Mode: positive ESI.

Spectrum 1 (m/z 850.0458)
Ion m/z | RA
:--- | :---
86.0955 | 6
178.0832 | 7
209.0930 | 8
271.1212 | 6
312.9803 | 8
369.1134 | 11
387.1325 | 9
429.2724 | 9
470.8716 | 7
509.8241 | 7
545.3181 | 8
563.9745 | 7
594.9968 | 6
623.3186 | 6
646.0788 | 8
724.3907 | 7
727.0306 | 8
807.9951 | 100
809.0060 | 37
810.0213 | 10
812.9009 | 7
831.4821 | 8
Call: Mass differences fit C3H6 to 807.9951. By mass alone: 86.0955 C5H12N+. Retention 4.7 min.

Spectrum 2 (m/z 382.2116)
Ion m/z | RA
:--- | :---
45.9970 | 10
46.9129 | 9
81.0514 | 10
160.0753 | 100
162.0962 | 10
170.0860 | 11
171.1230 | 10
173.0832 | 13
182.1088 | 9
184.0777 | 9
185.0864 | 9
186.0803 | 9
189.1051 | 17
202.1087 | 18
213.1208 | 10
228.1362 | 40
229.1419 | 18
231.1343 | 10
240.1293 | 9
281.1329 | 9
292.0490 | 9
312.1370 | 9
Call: C22H28N3O3+; most likely C22H27N3O3 as [M+H]+. No structure assigned. Retention 5.1 min.
Annotated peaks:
312.1370 C17H18N3O3+ (loss of C5H10)
228.1362 C10H18N3O3+
160.0753 C10H10NO+
Possible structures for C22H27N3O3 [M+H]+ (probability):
0.18 tryprostatin A, COc1ccc2c(CC3N=C(O)C4CCCN4C3=O)c(CC=C(C)C)[nH]c2c1
0.82 not listed

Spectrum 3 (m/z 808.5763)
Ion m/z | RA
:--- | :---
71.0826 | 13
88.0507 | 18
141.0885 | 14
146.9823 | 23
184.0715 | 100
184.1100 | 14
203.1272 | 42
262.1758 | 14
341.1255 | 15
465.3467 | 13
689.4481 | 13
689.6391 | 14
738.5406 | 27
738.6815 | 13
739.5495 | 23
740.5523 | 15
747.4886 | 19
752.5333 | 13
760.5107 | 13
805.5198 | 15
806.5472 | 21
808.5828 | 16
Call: Best ion formula, uncertain: C44H84NNaO8P+. Another ion of the same compound would help confirm this. Retention 10.7 min.
Annotated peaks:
808.5828 C44H84NNaO8P+ (precursor)
740.5523 C40H80NNaO7P+ (loss of C4H4O)
262.1758 C14H25NNaO2+
203.1272 C10H19O4+
146.9823 C2H5NaO4P+
141.0885 C6H14NaO2+

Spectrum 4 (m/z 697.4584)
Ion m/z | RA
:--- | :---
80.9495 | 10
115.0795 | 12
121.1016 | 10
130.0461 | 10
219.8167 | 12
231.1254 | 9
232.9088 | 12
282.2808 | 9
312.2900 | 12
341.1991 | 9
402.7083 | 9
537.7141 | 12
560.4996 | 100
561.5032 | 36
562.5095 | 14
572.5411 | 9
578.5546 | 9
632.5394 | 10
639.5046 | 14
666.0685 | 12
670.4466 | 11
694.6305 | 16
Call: Mass differences fit HCN to 670.4466. By mass alone: 121.1016 C9H13+. Retention 12.6 min.

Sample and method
Species named by the depositors: Homo sapiens
Instrument: maXis
Preparation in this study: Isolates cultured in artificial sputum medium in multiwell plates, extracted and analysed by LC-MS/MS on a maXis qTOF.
Material: culture
Medium: artificial sputum medium
Dataset: CF Strains ASM Media
Tags: Cystic Fibrosis, isolates, pathogen
